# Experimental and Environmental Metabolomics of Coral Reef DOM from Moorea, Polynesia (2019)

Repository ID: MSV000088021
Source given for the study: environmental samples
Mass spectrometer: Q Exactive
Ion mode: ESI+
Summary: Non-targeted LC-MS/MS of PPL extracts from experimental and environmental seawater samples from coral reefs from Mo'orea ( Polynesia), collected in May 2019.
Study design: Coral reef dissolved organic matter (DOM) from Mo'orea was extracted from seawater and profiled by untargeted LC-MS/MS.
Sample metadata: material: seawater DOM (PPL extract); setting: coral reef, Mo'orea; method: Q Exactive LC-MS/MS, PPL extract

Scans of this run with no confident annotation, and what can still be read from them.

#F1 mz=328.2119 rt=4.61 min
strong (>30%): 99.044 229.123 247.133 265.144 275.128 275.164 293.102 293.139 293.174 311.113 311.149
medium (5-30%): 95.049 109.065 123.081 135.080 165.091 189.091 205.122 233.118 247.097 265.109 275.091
Best ion formula, uncertain: C17H30NO5+.
Peaks:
- m/z 95.049 C6H7O+
- m/z 99.044 C5H7O2+
- m/z 109.065 C7H9O+
- m/z 135.080 C9H11O+
- m/z 165.091 C10H13O2+
- m/z 229.123 C15H17O2+ loss of C2H13NO3
- m/z 233.118 C14H17O3+ loss of C3H13NO2
- m/z 247.133 C15H19O3+ loss of C2H11NO2
- m/z 265.144 C15H21O4+ loss of C2H9NO
- m/z 275.164 C17H23O3+ loss of 2 H2O + NH3
- m/z 293.174 C17H25O4+ loss of H2O + NH3

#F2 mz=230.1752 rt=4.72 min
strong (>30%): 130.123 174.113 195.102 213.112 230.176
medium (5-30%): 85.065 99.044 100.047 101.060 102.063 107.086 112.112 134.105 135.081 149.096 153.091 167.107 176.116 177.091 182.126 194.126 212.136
Tentatively Icaridin, CCC(C)OC(=O)N1CCCCC1CCO or a related isomer (C12H23NO3, [M+H]+).
Peaks:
- m/z 85.065 C5H9O+
- m/z 99.044 C5H7O2+
- m/z 101.060 C5H9O2+
- m/z 107.086 C8H11+
- m/z 112.112 C7H14N+
- m/z 130.123 C7H16NO+
- m/z 135.081 C9H11O+ loss of C3H13NO2
- m/z 153.091 C9H13O2+ loss of C3H11NO
- m/z 167.107 C10H15O2+ loss of C2H9NO
- m/z 174.113 C8H16NO3+ loss of C4H8
- m/z 230.176 precursor

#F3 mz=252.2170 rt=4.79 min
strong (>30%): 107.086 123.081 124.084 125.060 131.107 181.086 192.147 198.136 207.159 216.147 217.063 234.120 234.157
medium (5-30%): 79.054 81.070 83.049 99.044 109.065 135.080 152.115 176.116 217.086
Likely formula C12H26O4 ([M+NH4]+, ion C12H30NO4+). Much of the strong signal is not assigned to this ion.

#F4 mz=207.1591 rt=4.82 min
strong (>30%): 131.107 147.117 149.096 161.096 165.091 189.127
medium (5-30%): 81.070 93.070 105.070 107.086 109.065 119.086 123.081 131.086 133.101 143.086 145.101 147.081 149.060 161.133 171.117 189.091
Likely formula C10H22O4 ([M+H]+, ion C10H23O4+).

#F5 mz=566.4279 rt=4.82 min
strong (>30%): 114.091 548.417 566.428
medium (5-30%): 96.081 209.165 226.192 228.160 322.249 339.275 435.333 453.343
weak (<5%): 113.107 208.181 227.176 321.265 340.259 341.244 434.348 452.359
[M+H]+ of C30H55N5O5; best candidate, uncertain: O=C1CCCCCNC(=O)CCCCCNC(=O)CCCCCNC(=O)CCCCCNC(=O)CCCCCN1.
Peaks:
- m/z 96.081 C6H10N+
- m/z 113.107 C6H13N2+
- m/z 114.091 C6H12NO+
- m/z 208.181 C12H22N3+
- m/z 209.165 C12H21N2O+
- m/z 226.192 C12H24N3O+
- m/z 227.176 C12H23N2O2+
- m/z 228.160 C12H22NO3+
- m/z 322.249 C18H32N3O2+
- m/z 339.275 C18H35N4O2+
- m/z 340.259 C18H34N3O3+
- m/z 341.244 C18H33N2O4+
- m/z 435.333 C24H43N4O3+
- m/z 452.359 C24H46N5O3+
- m/z 453.343 C24H45N4O4+
- m/z 548.417 C30H54N5O4+ loss of H2O
- m/z 566.428 precursor
Chance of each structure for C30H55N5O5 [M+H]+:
- O=C1CCCCCNC(=O)CCCCCNC(=O)CCCCCNC(=O)CCCCCNC(=O)CCCCCN1 0.58
- something else 0.42

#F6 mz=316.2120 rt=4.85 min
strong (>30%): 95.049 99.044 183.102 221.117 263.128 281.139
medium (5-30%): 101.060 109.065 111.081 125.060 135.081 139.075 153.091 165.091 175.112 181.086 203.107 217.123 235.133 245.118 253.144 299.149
Best ion formula, uncertain: C16H30NO5+. This scan alone may not settle the call.
Peaks:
- m/z 95.049 C6H7O+
- m/z 99.044 C5H7O2+
- m/z 101.060 C5H9O2+
- m/z 109.065 C7H9O+
- m/z 111.081 C7H11O+
- m/z 125.060 C7H9O2+
- m/z 135.081 C9H11O+
- m/z 139.075 C8H11O2+
- m/z 153.091 C9H13O2+
- m/z 165.091 C10H13O2+
- m/z 183.102 C10H15O3+
- m/z 203.107 C13H15O2+
- m/z 217.123 C14H17O2+ loss of C2H13NO3
- m/z 221.117 C13H17O3+ loss of C3H13NO2
- m/z 235.133 C14H19O3+ loss of C2H11NO2
- m/z 253.144 C14H21O4+ loss of C2H9NO
Chance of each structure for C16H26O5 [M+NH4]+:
- Artemether, COC1OC2OC3(C)CCC4C(C)CCC(C1C)C24OO3 0.17
- something else 0.83

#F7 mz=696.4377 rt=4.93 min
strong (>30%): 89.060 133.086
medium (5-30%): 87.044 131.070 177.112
Likely HO-PEG15-OH, OCCOCCOCCOCCOCCOCCOCCOCCOCCOCCOCCOCCOCCOCCOCCO (C30H62O16, [M+NH4]+). Class: Organooxygen compounds.
Peaks:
- m/z 87.044 C4H7O2+
- m/z 89.060 C4H9O2+
- m/z 131.070 C6H11O3+
- m/z 177.112 C8H17O4+
Chance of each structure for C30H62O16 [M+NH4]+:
- HO-PEG15-OH, OCCOCCOCCOCCOCCOCCOCCOCCOCCOCCOCCOCCOCCOCCOCCO 0.89
- something else 0.11

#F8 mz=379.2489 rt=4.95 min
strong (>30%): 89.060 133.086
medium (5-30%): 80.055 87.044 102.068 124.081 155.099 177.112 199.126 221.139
Best ion formula, uncertain: C22H35O5+.
Peaks:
- m/z 87.044 C4H7O2+

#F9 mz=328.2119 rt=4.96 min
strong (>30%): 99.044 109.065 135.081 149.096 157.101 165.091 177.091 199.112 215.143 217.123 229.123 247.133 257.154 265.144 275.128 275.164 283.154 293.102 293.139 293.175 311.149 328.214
Best ion formula, uncertain: C17H30NO5+.
Peaks:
- m/z 99.044 C5H7O2+
- m/z 109.065 C7H9O+
- m/z 135.081 C9H11O+
- m/z 157.101 C12H13+
- m/z 165.091 C10H13O2+
- m/z 177.091 C11H13O2+
- m/z 199.112 C14H15O+
- m/z 215.143 C15H19O+
- m/z 217.123 C14H17O2+
- m/z 229.123 C15H17O2+ loss of C2H13NO3
- m/z 247.133 C15H19O3+ loss of C2H11NO2
- m/z 257.154 C17H21O2+ loss of H9NO3
- m/z 265.144 C15H21O4+ loss of C2H9NO
- m/z 275.164 C17H23O3+ loss of 2 H2O + NH3
- m/z 283.154 C15H23O5+ loss of C2H7N
- m/z 293.175 C17H25O4+ loss of H2O + NH3
- m/z 328.214 precursor

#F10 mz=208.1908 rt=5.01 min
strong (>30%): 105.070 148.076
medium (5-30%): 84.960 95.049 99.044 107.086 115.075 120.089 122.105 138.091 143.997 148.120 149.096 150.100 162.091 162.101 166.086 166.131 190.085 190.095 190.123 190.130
Best ion formula, uncertain: C10H26NO3+. The call may need more than this one scan. Much of the strong signal is not assigned to this ion.

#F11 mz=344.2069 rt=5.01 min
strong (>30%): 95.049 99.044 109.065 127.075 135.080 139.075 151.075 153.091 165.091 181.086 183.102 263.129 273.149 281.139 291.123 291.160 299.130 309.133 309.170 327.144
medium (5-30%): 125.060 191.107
Likely formula C17H26O6 ([M+NH4]+, ion C17H30NO6+).
Peaks:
- m/z 95.049 C6H7O+
- m/z 99.044 C5H7O2+
- m/z 109.065 C7H9O+
- m/z 125.060 C7H9O2+
- m/z 127.075 C7H11O2+
- m/z 135.080 C9H11O+
- m/z 139.075 C8H11O2+
- m/z 151.075 C9H11O2+
- m/z 153.091 C9H13O2+
- m/z 165.091 C10H13O2+
- m/z 181.086 C10H13O3+
- m/z 183.102 C10H15O3+
- m/z 263.129 C15H19O4+ loss of C2H11NO2
- m/z 273.149 C17H21O3+ loss of H9NO3
- m/z 281.139 C15H21O5+ loss of C2H9NO
- m/z 291.160 C17H23O4+ loss of 2 H2O + NH3
- m/z 309.170 C17H25O5+ loss of H2O + NH3

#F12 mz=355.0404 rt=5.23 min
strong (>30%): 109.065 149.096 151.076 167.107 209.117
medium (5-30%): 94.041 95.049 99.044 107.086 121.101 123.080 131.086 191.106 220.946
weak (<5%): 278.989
Fragments with one fitting formula: 151.076 C9H11O2+, 131.086 C10H11+, 109.065 C7H9O+, 107.086 C8H11+, 99.044 C5H7O2+, 95.049 C6H7O+. Tentative formulas, best first: C13H16BrN4O3+ (score 0.12, explains 92%). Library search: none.

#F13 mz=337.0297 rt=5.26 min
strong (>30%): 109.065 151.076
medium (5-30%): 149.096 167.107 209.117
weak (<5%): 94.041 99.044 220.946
Fragments with one fitting formula: 109.065 C7H9O+. Tentative formulas, best first: C13H14BrN4O2+ (score 0.44, explains 82%). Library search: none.

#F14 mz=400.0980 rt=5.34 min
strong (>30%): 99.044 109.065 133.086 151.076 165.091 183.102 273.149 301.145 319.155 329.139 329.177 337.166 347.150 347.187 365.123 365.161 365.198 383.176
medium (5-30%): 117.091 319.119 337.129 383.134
Fragments with one fitting formula: 165.091 C10H13O2+, 151.076 C9H11O2+, 117.091 C6H13O2+, 109.065 C7H9O+, 99.044 C5H7O2+. No confident formula. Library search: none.

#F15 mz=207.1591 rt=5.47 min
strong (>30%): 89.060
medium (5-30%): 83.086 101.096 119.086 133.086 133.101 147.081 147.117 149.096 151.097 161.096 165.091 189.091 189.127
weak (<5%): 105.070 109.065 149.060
Tentatively Triethylene glycol monobutyl ether, CCCCOCCOCCOCCO or a related isomer (C10H22O4, [M+H]+). Class: Organooxygen compounds.
Peaks:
- m/z 83.086 C6H11+
- m/z 89.060 C4H9O2+
- m/z 101.096 C6H13O+
- m/z 105.070 C8H9+
- m/z 109.065 C7H9O+ loss of C3H14O3
- m/z 119.086 C9H11+ loss of CH12O4
- m/z 151.097 C6H15O4+ loss of C4H8

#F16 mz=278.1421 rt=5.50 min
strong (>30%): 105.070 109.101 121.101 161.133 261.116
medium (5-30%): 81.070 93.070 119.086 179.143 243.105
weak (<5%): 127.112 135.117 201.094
Likely formula C12H20O4S ([M+NH4]+, ion C12H24NO4S+).
Peaks:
- m/z 81.070 C6H9+
- m/z 93.070 C7H9+
- m/z 105.070 C8H9+
- m/z 109.101 C8H13+
- m/z 119.086 C9H11+
- m/z 127.112 C8H15O+
- m/z 135.117 C10H15+
- m/z 179.143 C12H19O+ loss of H5NO3S
- m/z 201.094 C10H17O2S+ loss of C2H7NO2
- m/z 243.105 C12H19O3S+ loss of H2O + NH3
- m/z 261.116 C12H21O4S+ loss of NH3

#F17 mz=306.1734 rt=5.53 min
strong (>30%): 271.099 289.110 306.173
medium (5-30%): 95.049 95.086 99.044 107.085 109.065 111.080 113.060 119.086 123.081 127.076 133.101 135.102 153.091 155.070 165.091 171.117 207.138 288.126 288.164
Best ion formula, uncertain: C14H28NO4S+. This scan alone may not settle the call.
Peaks:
- m/z 95.049 C6H7O+
- m/z 95.086 C7H11+
- m/z 99.044 C5H7O2+
- m/z 107.085 C8H11+
- m/z 109.065 C7H9O+
- m/z 111.080 C7H11O+
- m/z 113.060 C6H9O2+
- m/z 119.086 C9H11+
- m/z 127.076 C7H11O2+
- m/z 135.102 C6H15O3+
- m/z 153.091 C9H13O2+
- m/z 155.070 C8H11O3+
- m/z 165.091 C10H13O2+
- m/z 171.117 C13H15+
- m/z 207.138 C13H19O2+ loss of CH9NO2S
- m/z 288.164 C14H26NO3S+ loss of H2O
- m/z 306.173 precursor

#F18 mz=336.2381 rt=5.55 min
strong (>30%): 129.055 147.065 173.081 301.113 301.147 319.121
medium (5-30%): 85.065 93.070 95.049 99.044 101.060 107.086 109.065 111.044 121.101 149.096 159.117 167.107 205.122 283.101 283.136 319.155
Best ion formula, uncertain: C16H34NO6+.
Peaks:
- m/z 85.065 C5H9O+
- m/z 93.070 C7H9+
- m/z 95.049 C6H7O+
- m/z 99.044 C5H7O2+
- m/z 101.060 C5H9O2+
- m/z 107.086 C8H11+
- m/z 109.065 C7H9O+
- m/z 111.044 C6H7O2+
- m/z 129.055 C6H9O3+
- m/z 147.065 C6H11O4+
- m/z 159.117 C12H15+
- m/z 167.107 C10H15O2+
- m/z 173.081 C8H13O4+
- m/z 205.122 C13H17O2+

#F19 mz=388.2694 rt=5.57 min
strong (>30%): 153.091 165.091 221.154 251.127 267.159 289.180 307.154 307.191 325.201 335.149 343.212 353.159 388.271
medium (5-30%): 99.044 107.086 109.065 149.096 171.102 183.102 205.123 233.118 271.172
Best ion formula, uncertain: C20H38NO6+.
Peaks:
- m/z 99.044 C5H7O2+
- m/z 107.086 C8H11+
- m/z 109.065 C7H9O+
- m/z 153.091 C9H13O2+
- m/z 165.091 C10H13O2+
- m/z 171.102 C9H15O3+
- m/z 183.102 C10H15O3+
- m/z 205.123 C13H17O2+
- m/z 289.180 C18H25O3+ loss of C2H13NO3
- m/z 307.191 C18H27O4+ loss of C2H11NO2
- m/z 325.201 C18H29O5+ loss of C2H9NO
- m/z 343.212 C18H31O6+ loss of C2H7N
- m/z 388.271 precursor

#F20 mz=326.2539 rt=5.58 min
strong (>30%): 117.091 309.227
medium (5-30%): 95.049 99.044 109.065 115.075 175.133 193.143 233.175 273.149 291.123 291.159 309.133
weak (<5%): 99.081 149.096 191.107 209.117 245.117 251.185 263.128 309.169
Tentatively PPG (5), CC(O)COC(C)COC(C)COC(C)COC(C)CO or a related isomer (C15H32O6, [M+NH4]+). Class: Organooxygen compounds.
Peaks:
- m/z 95.049 C6H7O+
- m/z 99.044 C5H7O2+
- m/z 99.081 C6H11O+
- m/z 109.065 C7H9O+
- m/z 115.075 C6H11O2+
- m/z 117.091 C6H13O2+
- m/z 175.133 C9H19O3+
- m/z 193.143 C9H21O4+
- m/z 233.175 C12H25O4+ loss of C3H11NO2
- m/z 251.185 C12H27O5+ loss of C3H9NO
- m/z 309.227 C15H33O6+ loss of NH3
Chance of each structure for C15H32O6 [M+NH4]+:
- PPG (5), CC(O)COC(C)COC(C)COC(C)COC(C)CO 0.31
- OCCCOCCCOCCCOCCCOCCCO 0.22
- CC(O)COCC(C)OCC(C)OCC(C)OCC(C)O (in silico) 0.06
- CC(O)COC(C)COCC(C)OCC(C)OCC(C)O 0.04
- CC(O)COCC(C)OC(C)COCC(C)OC(C)CO 0.03
- something else 0.34

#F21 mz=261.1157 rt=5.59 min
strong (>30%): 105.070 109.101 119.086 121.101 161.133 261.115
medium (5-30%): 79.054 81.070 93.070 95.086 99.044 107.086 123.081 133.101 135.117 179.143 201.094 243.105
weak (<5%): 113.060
Likely formula C12H20O4S ([M+H]+, ion C12H21O4S+).
Peaks:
- m/z 79.054 C6H7+
- m/z 81.070 C6H9+
- m/z 93.070 C7H9+
- m/z 95.086 C7H11+
- m/z 99.044 C5H7O2+
- m/z 105.070 C8H9+
- m/z 107.086 C8H11+
- m/z 109.101 C8H13+
- m/z 113.060 C6H9O2+
- m/z 119.086 C9H11+
- m/z 135.117 C10H15+
- m/z 161.133 C12H17+ loss of H4O4S
- m/z 179.143 C12H19O+ loss of H2O3S
- m/z 201.094 C10H17O2S+ loss of C2H4O2
- m/z 243.105 C12H19O3S+ loss of H2O
- m/z 261.115 precursor

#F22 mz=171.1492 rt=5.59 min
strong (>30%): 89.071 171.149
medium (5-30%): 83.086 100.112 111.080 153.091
Likely formula C9H18N2O ([M+H]+, ion C9H19N2O+).
Peaks:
- m/z 83.086 C6H11+ loss of C3H8N2O
- m/z 89.071 C3H9N2O+ loss of C6H10
- m/z 100.112 C6H14N+ loss of C3H5NO
- m/z 111.080 C7H11O+ loss of C2H8N2
- m/z 171.149 precursor
Chance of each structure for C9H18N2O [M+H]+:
- 2-amino-N-cyclohexylpropanamide, CC(N)C(=O)NC1CCCCC1 0.08
- 2-(methylamino)-N-(1-methylcyclopentyl)acetamide, CNCC(=O)NC1(C)CCCC1 0.04
- 1-Cyclohexyl-3-ethylurea, CCNC(=O)NC1CCCCC1 0.04
- something else 0.84
